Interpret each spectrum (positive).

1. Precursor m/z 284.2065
m/z 87.0446 245 = C4H7O2+, 89.0603 401 = C4H9O2+, 99.0445 198 = C5H7O2+, 103.0394 999 = C4H7O3+, 103.0758 319 = C5H11O2+, 117.0549 199 = C5H9O3+, 119.0705 151 = C5H11O3+, 133.0860 276 = C6H13O3+, 147.0652 155 = C6H11O4+, 163.0967 55, 191.0911 119, 195.1235 42 = C8H19O5+, 220.0961 51, 221.1019 442, 238.1059 57, 239.1492 421 = C10H23O6+, 248.0923 59, 266.1031 105, 266.1383 54, 266.1754 43, 267.1073 75, 267.1359 44
ID: Ion C12H30NO6+, likely [M+NH4]+ of C12H26O6; structure open. Eluted at 148 s.

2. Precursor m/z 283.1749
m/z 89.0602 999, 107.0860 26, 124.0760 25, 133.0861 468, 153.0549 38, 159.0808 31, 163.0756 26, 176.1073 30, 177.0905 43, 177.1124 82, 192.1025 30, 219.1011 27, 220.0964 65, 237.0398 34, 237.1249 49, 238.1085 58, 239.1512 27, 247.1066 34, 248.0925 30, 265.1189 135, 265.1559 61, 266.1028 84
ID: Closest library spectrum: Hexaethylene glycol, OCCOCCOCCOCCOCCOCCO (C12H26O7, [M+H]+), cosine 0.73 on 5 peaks; too weak to name it. Formula candidates: C12H27O7+ (score 0.40, explains 39%). Low-mass fragments fit 133.0861 C6H13O3+, 89.0602 C4H9O2+. Often a marker: 133.0861 (polyethylene glycol unit), 89.0602 (polyethylene glycol unit); isomers are possible. Eluted at 149 s.

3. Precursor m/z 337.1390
m/z 109.0653 50 = C7H9O+, 147.0811 51 = C10H11O+, 150.0553 50 = C8H8NO2+, 152.0710 51 = C8H10NO2+, 164.0710 52 = C9H10NO2+, 168.0662 53 = C8H10NO3+, 203.1072 57 = C13H15O2+, 230.1175 53 = C14H16NO2+, 256.0974 50 = C15H14NO3+, 273.1203 85 = C12H19NO6+•, 274.1062 82, 275.1384 69, 277.1165 86, 291.1323 134, 301.1187 144 = C16H17N2O4+, 302.1038 60 = C16H16NO5+, 305.1133 55 = C15H17N2O5+, 319.0903 118, 319.1294 654 = C16H19N2O5+, 319.1654 82, 320.1166 92, 337.1398 999 = C16H21N2O6+ precursor
ID: Ion C16H21N2O6+, likely [M+H]+ of C16H20N2O6; structure open. Eluted at 150 s.

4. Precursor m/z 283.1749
m/z 87.0445 21, 89.0602 999 = C4H9O2+ (*CCOCCO), 107.0860 22, 133.0656 21, 133.0860 460 = C6H13O3+ (*CCOCCOCCO), 176.1066 25, 177.0907 26, 177.1127 79 = C8H17O4+ (*CCOCCOCCOCCO), 192.1021 23, 194.1176 21, 201.0895 22, 220.0964 47, 237.1246 41, 238.1096 31, 239.1515 28, 248.0907 25, 265.1184 79, 265.1564 32, 266.1016 58
ID: Likely Hexaethylene glycol, OCCOCCOCCOCCOCCOCCO (C12H26O7, [M+H]+). Class: Organooxygen compounds. Eluted at 155 s.
Candidates for C12H26O7 [M+H]+, with the chance of each: 0.82 Hexaethylene glycol, OCCOCCOCCOCCOCCOCCO | 0.18 none of these

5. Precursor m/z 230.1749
m/z 84.0449 38 = C4H6NO+, 84.0562 20, 96.0561 51, 97.0401 65, 98.0717 27, 102.0666 44, 112.0509 30, 114.0665 118, 126.0664 141, 170.1176 37 = C9H16NO2+, 194.1540 167 = C12H20NO+, 212.0927 29, 212.1409 24, 212.1644 413 = C12H22NO2+, 230.1743 999 = C12H24NO3+ precursor
ID: Ion C12H24NO3+, likely [M+H]+ of C12H23NO3; structure open. Eluted at 156 s.
Candidates for C12H23NO3 [M+H]+, with the chance of each: 0.05 7-butyl-1,2,3,5,6,7,8,8a-octahydroindolizine-1,2,8-triol, CCCCC1CCN2CC(O)C(O)C2C1O | 0.03 CC1NC(CCCCCC(=O)O)CCC1O | 0.03 CC(C)CC1CCN2CC(O)C(O)C2C1O | 0.89 none of these

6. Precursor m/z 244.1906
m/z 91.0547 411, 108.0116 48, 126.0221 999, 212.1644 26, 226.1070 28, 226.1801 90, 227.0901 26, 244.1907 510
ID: Tentative composition C13H26NO3+. Some main peaks are unassigned, so the spectrum may be mixed. Eluted at 161 s.

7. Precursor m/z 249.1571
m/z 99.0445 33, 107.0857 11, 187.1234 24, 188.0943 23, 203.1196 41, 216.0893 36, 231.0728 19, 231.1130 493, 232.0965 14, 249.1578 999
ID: Ion formula C12H22N2NaO2+; adduct and structure open. This ion alone may not settle the call. Eluted at 166 s.

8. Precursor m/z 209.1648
m/z 83.0861 197 = C6H11+, 89.0604 248, 91.0547 163 = C7H7+, 93.0704 189 = C7H9+, 100.1124 498 = C6H14N+, 103.0758 530, 107.0858 167 = C8H11+, 109.0654 214 = C7H9O+, 119.0858 162 = C9H11+, 120.0447 148, 121.0650 219 = C8H9O+, 135.0807 262 = C9H11O+, 149.0596 167, 149.0963 243 = C10H13O+, 151.0755 183, 163.0752 363, 164.1070 415 = C10H14NO+, 191.0334 206, 191.0819 190, 191.1182 220, 192.1020 234, 209.1657 999 = C12H21N2O+ precursor
ID: Ion formula C12H21N2O+; adduct and structure open. Eluted at 169 s.

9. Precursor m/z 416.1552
m/z 229.0861 219, 243.1011 233 = C15H15O3+, 255.1013 209 = C16H15O3+, 271.0970 363 = C16H15O4+, 273.1121 252 = C16H17O4+, 275.0915 222 = C15H15O5+, 289.1073 393 = C16H17O5+, 299.0916 244 = C17H15O5+, 299.1275 301, 307.1175 228 = C16H19O6+, 317.1019 590 = C17H17O6+, 317.1387 394, 335.0750 241, 335.1126 733 = C17H19O7+, 345.0966 430 = C18H17O7+, 345.1336 251, 353.1234 400 = C17H21O8+, 363.1072 887 = C18H19O8+, 363.1447 311, 381.1172 999, 381.1557 220, 399.1290 315 = C18H23O10+
ID: Ion C18H26NO10+, likely [M+NH4]+ of C18H22O10; structure open. Eluted at 170 s.

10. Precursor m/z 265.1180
m/z 97.0290 53 = C5H5O2+, 105.0701 52 = C8H9+, 107.0858 60 = C8H11+, 120.0811 289 = C8H10N+, 121.1014 97 = C9H13+, 124.0760 52 = C7H10NO+, 131.0859 58 = C10H11+, 159.0802 58 = C11H11O+, 176.1069 206 = C11H14NO+, 201.0881 56 = C8H13N2O4+, 203.1196 53, 219.1162 134, 219.1496 158, 220.0960 91, 229.0972 128 = C13H13N2O2+, 229.1344 116, 237.1236 83 = C12H17N2O3+, 247.1078 433 = C13H15N2O3+, 247.1447 625, 248.0914 73 = C13H14NO4+, 248.1282 77, 265.1180 999 = C13H17N2O4+ precursor
ID: Tentative composition C13H17N2O4+. A better scan would help confirm this. Eluted at 174 s.

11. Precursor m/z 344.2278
m/z 87.0446 35, 89.0603 999 = C4H9O2+, 133.0860 687 = C6H13O3+, 177.1123 141 = C8H17O4+, 221.1378 24, 239.1489 37, 263.0911 30, 283.1755 32, 291.0862 26, 291.1225 30, 309.0970 46, 309.1337 22, 327.1097 30, 327.2013 291 = C14H31O8+
ID: [M+NH4]+ of C14H30O8; probably heptaethylene glycol, OCCOCCOCCOCCOCCOCCOCCO or a near isomer. Eluted at 177 s.
Candidates for C14H30O8 [M+NH4]+, with the chance of each: 0.15 heptaethylene glycol, OCCOCCOCCOCCOCCOCCOCCO | 0.85 none of these

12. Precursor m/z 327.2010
m/z 81.0705 78 = C6H9+, 89.0603 999 = C4H9O2+, 95.0497 85 = C6H7O+, 109.0653 107 = C7H9O+, 133.0861 578 = C6H13O3+, 159.0807 71 = C11H11O+, 163.0757 79 = C10H11O2+, 173.0963 70 = C12H13O+, 177.1126 99 = C8H17O4+, 185.0966 73, 203.0703 71, 203.1060 96, 217.0860 115, 245.0794 91, 245.1155 76, 264.1213 74, 281.1125 75, 291.1278 81, 292.1188 96, 309.1066 117, 309.1431 151, 310.1296 243
ID: [M+H]+ of C14H30O8; a weak lead is heptaethylene glycol, OCCOCCOCCOCCOCCOCCOCCO or something close to it. Eluted at 178 s.
Candidates for C14H30O8 [M+H]+, with the chance of each: 0.13 heptaethylene glycol, OCCOCCOCCOCCOCCOCCOCCO | 0.87 none of these

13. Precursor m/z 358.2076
m/z 86.0969 56 = C5H12N+, 87.0446 185 = C4H7O2+, 89.0602 339 = C4H9O2+, 97.0764 57 = C5H9N2+, 103.0394 543 = C4H7O3+, 114.1029 490 = C5H12N3+, 131.0702 67 = C6H11O3+, 133.0860 277 = C6H13O3+, 147.0654 74 = C6H11O4+, 200.0918 301 = C9H14NO4+, 231.1011 87, 259.0965 102, 259.1333 57, 277.1082 142, 287.0926 55, 295.1191 90, 305.1030 171, 305.1392 61, 323.1139 291, 341.1248 122, 341.1831 131 = C15H25N4O5+, 358.2091 999 = C15H28N5O5+ precursor
ID: [M+H]+ of C15H27N5O5; probably CC(C)CC(NC(=O)C1OC1C(=O)O)C(=O)NCCCCNC(=N)N or a near isomer. Eluted at 178 s.
Candidates for C15H27N5O5 [M+H]+, with the chance of each: 0.20 CC(C)CC(NC(=O)C1OC1C(=O)O)C(=O)NCCCCNC(=N)N | 0.04 CCC(C)C(NC(=O)C1OC1C(=O)O)C(=O)NCCCCNC(=N)N (in silico) | 0.76 none of these

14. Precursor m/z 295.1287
m/z 84.0450 193 = C4H6NO+, 120.0810 999 = C8H10N+ phenylalanine immonium, 124.0759 49 = C7H10NO+, 130.0499 76 = C5H8NO3+ (*C(=O)CCC(N)C(=O)O), 131.0490 54 = C9H7O+, 136.0758 157 = C8H10NO+, 149.0598 41 = C9H9O2+ (*C(Cc1ccccc1)C(=O)O), 150.0774 869, 161.1074 72 = C10H13N2+, 166.0863 564 = C9H12NO2+ (*NC(Cc1ccccc1)C(=O)O), 186.0914 82 = C12H12NO+, 232.0967 110 = C13H14NO3+, 245.0920 45 = C13H13N2O3+, 245.1285 46, 249.1226 53, 250.1431 72, 263.1027 51 = C13H15N2O4+, 277.1172 149, 277.1537 86, 278.1044 107, 278.1398 40, 295.1281 293 = C14H19N2O5+ precursor
ID: Likely Glutamylphenylalanine, NC(CCC(=O)NC(Cc1ccccc1)C(=O)O)C(=O)O (C14H18N2O5, [M+H]+). Class: Carboxylic acids and derivatives. Eluted at 182 s.
Candidates for C14H18N2O5 [M+H]+, with the chance of each: 0.77 Glutamylphenylalanine, NC(CCC(=O)NC(Cc1ccccc1)C(=O)O)C(=O)O | 0.23 none of these

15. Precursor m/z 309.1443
m/z 123.0799 81 = C8H11O+, 124.0762 116 = C7H10NO+, 131.0857 71 = C10H11+, 138.0915 83 = C8H12NO+, 151.0616 85, 157.1014 88 = C12H13+, 161.0958 71 = C11H13O+, 175.1107 70, 245.1197 85, 246.1131 121 = C14H16NO3+, 247.1451 85 = C14H19N2O2+, 263.1390 155 = C14H19N2O3+, 264.1236 88 = C14H18NO4+, 265.1553 74 = C14H21N2O3+, 273.1224 139, 274.1078 96 = C15H16NO4+, 277.1181 71 = C14H17N2O4+, 291.0974 223, 291.1334 456, 292.0825 73, 292.1191 164 = C15H18NO5+, 309.1443 999 = C15H21N2O5+ precursor
ID: Ion formula C15H21N2O5+; adduct and structure open. Eluted at 184 s.

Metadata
Source given for the study: environmental samples
Instrument: Q Exactive
Study design: Dissolved organic matter was collected from seawater at reef and nearshore sites around Aruba to profile its chemistry by untargeted mass spectrometry. Reef and nearshore site types are compared, with extraction and analysis blanks included.
Extract: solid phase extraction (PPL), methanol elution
Material: seawater dissolved organic matter
Depth (m): 15
Method: C18 reverse phase, Q Exactive
Setting: nearshore
Study: DOM samples from Aruba 2019
MassIVE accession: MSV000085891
